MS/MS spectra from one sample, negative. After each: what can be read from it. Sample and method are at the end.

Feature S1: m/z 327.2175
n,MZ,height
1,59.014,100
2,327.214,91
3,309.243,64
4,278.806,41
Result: Composition C18H31O5-; not identified further. Another ion of the same compound would help confirm this. The spectrum may be mixed. RT = 15.4 min Collision energy 30.

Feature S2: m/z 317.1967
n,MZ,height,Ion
1,59.014,100,C2H3O2-
2,99.045,54,C5H7O2-
3,317.199,32,C16H29O6- precursor
4,87.009,26,C3H3O3-
5,97.066,20,C6H9O-
6,73.029,20,C3H5O2-
7,57.035,20,C3H5O-
8,59.011,19,
9,235.973,15,
10,74.881,14,
11,58.983,14,
12,93.001,13,
13,75.990,13,
Result: Composition C16H29O6-; not identified further. A better scan would help confirm this. The spectrum may be mixed. RT = 15.7 min Collision energy 30.

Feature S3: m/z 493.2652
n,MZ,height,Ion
1,59.014,100,C2H3O2-
2,113.060,38,C6H9O2-
3,92.242,34,
4,186.532,33,
5,383.234,32,
6,78.860,28,
Result: Ion formula probably C23H41O11-. Another ion of the same compound would help confirm this. The spectrum may be mixed. RT = 15.9 min Collision energy 30.

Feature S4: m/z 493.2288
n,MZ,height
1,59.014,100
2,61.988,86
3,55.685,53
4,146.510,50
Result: Ion formula probably C22H37O12-. Another ion of the same compound would help confirm this. Much of the strong signal is not assigned to this ion. The spectrum may be mixed. RT = 16.0 min Collision energy 30.

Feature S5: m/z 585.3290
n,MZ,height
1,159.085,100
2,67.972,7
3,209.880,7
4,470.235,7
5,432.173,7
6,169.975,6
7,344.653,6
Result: Tentative formulas, best first: C27H53O11S-, score 0.09. RT = 16.2 min Collision energy 30.

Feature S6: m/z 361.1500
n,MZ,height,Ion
1,59.014,100,C2H3O2-
2,73.030,31,C3H5O2-
3,301.162,23,
4,215.373,19,
5,79.434,18,
6,151.348,17,
Result: Composition C16H25O9-; not identified further. A better scan would help confirm this. The spectrum may be mixed. RT = 16.5 min Collision energy 30.

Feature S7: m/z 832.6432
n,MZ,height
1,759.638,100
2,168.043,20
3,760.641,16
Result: Composition C46H91NO9P-; not identified further. A better scan would help confirm this. RT = 16.5 min Collision energy 30.

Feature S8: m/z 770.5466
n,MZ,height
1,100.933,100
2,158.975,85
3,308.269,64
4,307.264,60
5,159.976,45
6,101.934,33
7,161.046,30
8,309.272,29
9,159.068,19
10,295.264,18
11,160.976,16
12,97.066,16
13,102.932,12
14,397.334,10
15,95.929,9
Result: Unassigned. RT = 16.6 min Collision energy 30.

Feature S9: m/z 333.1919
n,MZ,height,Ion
1,59.014,100,C2H3O2-
2,87.009,57,C3H3O3-
3,113.061,31,C6H9O2-
4,57.035,26,C3H5O-
5,97.065,25,C6H9O-
6,301.875,22,
Result: Ion formula probably C16H29O7-. Another ion of the same compound would help confirm this. The spectrum may be mixed. RT = 16.6 min Collision energy 30.

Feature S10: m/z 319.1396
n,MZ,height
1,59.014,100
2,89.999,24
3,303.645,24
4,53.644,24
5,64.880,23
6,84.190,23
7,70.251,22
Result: Composition C14H23O8-; not identified further. Another ion of the same compound would help confirm this. Much of the strong signal is not assigned to this ion. The spectrum may be mixed. RT = 16.6 min Collision energy 30.

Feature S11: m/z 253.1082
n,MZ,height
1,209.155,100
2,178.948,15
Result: Ion formula probably C13H17O5-. Another ion of the same compound would help confirm this. The spectrum may be mixed. RT = 17.0 min Collision energy 30.

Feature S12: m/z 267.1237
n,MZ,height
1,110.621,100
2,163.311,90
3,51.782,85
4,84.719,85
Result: Ion formula probably C14H19O5-. Another ion of the same compound would help confirm this. The spectrum may be mixed. RT = 17.0 min Collision energy 30.

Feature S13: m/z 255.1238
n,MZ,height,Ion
1,173.046,100,C7H9O5- (C6H10 lost)
2,255.124,92,C13H19O5- precursor
3,87.008,56,C3H3O3- (C10H16O2 lost)
4,71.916,53,
Result: Ion formula probably C13H19O5-. A better scan would help confirm this. The spectrum may be mixed. RT = 17.1 min Collision energy 30.

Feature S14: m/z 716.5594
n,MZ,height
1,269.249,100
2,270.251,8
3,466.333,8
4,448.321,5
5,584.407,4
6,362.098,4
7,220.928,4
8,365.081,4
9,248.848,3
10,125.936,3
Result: Tentative formulas, best first: C47H74NO4-, score 0.13. RT = 17.1 min Collision energy 30.

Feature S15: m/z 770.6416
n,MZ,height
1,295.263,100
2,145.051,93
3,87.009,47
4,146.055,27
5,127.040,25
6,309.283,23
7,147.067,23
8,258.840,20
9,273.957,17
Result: No annotation. RT = 17.3 min Collision energy 30.

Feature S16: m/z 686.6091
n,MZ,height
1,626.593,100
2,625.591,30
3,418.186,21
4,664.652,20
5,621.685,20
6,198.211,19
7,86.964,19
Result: Likely inorganic or metal-containing ion. RT = 17.3 min Collision energy 30.

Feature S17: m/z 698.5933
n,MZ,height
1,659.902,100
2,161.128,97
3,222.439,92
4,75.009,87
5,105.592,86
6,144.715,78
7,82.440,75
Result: Composition C41H80NO7-; not identified further. Another ion of the same compound would help confirm this. Much of the strong signal is not assigned to this ion. RT = 17.3 min Collision energy 30.

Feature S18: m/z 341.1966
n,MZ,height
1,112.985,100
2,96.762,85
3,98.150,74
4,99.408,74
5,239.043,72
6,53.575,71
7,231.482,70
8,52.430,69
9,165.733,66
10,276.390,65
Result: Composition C18H29O6-; not identified further. A better scan would help confirm this. Much of the strong signal is not assigned to this ion. The spectrum may be mixed. RT = 17.6 min Collision energy 30.

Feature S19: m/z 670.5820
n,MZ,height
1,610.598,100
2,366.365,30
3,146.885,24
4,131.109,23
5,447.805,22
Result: Likely inorganic or metal-containing ion. RT = 17.8 min Collision energy 30.

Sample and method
Organism or sample type: Caenorhabditis elegans
Instrument: Thermo Orbitrap ID-X Tribrid
Time: day 1 adult
Medium: NGM plates with OP50, 51 mM NaCl
Genotype: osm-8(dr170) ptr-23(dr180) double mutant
Material: whole worms (day 1 adults)
Method: negative mode lipidomics, C18
Sample: sample source: C.Elegans tissue
Dataset: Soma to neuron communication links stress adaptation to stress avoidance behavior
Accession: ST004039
